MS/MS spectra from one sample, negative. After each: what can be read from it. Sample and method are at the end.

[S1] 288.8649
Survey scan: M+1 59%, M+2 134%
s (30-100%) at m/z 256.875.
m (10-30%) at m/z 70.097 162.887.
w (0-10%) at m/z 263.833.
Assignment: Reads as inorganic or metal-containing ion. This scan alone may not settle the call. Estimated probability 0.78. Observed at 28.3 min. Energy setting: 21.5.

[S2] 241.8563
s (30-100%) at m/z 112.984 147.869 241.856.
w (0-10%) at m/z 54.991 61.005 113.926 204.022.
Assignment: Reads as inorganic or metal-containing ion. This scan alone may not settle the call. Estimated probability 0.78. Observed at 28.3 min. Energy setting: 21.5.

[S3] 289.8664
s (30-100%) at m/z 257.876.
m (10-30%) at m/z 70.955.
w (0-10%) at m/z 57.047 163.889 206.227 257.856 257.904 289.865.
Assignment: Reads as inorganic or metal-containing ion. This scan alone may not settle the call. Estimated probability 0.78. Observed at 28.3 min. Energy setting: 21.5.

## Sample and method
Organism or sample type: Solanum lycopersicum
Instrument: Thermo Q Exactive Plus Orbitrap
Method: C30 reversed phase, negative mode
Material: roots
Strain: Moneymaker
Treatment: hypoxia (48 h waterlogging)
Extract: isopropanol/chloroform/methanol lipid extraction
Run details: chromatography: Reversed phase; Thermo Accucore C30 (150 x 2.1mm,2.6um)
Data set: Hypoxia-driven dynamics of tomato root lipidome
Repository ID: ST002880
